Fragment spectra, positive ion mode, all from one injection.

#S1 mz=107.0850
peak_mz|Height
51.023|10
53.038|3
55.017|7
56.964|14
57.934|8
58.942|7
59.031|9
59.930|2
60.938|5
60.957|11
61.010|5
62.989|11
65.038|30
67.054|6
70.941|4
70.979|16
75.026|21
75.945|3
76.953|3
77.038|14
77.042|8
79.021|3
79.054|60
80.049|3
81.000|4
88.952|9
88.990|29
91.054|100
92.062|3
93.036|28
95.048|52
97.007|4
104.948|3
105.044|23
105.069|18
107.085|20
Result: Composition C8H11+; not identified further. May be an in-source fragment. RT 0.8 min.

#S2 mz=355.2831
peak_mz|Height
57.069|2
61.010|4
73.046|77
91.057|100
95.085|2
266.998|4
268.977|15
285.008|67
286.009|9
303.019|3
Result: Likely siloxane background ion. Confidence 0.95. RT 0.8 min.

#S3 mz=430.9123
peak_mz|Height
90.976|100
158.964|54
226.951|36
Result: Reads as salt cluster ion (C6H6O12Na7+). Confidence 0.84. RT 0.9 min.

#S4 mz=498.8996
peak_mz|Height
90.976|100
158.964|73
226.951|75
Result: Reads as salt cluster ion (C7H3O10F6Na6+). Confidence 0.96. RT 0.9 min.

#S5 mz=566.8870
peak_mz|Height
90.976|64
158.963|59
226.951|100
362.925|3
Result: Likely inorganic or metal-containing ion. Confidence 0.80. RT 0.9 min.

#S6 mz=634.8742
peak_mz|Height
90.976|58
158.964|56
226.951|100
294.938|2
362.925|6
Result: Likely inorganic or metal-containing ion. Confidence 0.80. RT 0.9 min.

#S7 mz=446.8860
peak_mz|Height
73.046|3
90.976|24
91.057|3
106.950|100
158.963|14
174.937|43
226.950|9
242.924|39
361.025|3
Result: Likely inorganic or metal-containing ion. Confidence 0.80. RT 0.9 min.

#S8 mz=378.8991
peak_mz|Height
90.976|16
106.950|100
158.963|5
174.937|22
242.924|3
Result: Likely inorganic or metal-containing ion. Confidence 0.80. RT 0.9 min.

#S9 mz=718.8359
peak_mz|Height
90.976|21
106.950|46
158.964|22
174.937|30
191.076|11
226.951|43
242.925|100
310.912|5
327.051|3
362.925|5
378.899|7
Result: Reads as salt cluster ion (C10H10O20Na10K+). Confidence 0.83. RT 0.9 min.

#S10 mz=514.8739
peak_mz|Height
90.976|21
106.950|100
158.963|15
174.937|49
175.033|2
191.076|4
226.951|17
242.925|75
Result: Likely inorganic or metal-containing ion. Confidence 0.80. RT 0.9 min.

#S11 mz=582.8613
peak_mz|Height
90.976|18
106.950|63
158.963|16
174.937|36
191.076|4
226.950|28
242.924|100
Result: Likely inorganic or metal-containing ion. Confidence 0.80. RT 0.9 min.

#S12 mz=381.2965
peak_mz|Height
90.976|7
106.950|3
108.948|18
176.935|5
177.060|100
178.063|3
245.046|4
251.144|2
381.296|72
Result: Composition C21H42NaO4+; not identified further. This ion alone may not settle the call. Much of the strong signal is not assigned to this ion. RT 0.9 min.

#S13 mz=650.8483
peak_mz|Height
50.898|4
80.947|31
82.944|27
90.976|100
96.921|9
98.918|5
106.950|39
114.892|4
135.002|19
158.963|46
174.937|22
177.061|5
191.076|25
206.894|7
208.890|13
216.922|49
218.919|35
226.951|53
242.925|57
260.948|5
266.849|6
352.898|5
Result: Likely inorganic or metal-containing ion. Confidence 0.80. RT 0.9 min.

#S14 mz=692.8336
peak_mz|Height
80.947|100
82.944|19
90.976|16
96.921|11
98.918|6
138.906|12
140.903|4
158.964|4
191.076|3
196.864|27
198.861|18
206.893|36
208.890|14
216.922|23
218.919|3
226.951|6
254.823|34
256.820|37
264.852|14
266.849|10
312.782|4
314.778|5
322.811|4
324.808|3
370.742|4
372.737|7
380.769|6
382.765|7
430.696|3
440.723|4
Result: Likely inorganic or metal-containing ion. Confidence 0.80. RT 0.9 min.

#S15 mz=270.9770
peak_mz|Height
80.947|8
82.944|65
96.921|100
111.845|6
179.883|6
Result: Likely inorganic or metal-containing ion. Confidence 0.80. RT 1.0 min.

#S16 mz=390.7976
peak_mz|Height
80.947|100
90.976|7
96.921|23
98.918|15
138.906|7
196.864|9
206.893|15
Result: Likely inorganic or metal-containing ion. Confidence 0.80. RT 1.0 min.

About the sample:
Species: Homo sapiens
Acquired on: Orbitrap Fusion Lumos
Preparation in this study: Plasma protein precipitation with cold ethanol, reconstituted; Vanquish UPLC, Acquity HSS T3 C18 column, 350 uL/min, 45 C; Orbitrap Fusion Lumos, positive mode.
Run details: material: plasma (NIST RM 8231 suite); method: C18 HSS T3, positive mode; extract: cold ethanol protein precipitation; group: suite 1 material C
Title: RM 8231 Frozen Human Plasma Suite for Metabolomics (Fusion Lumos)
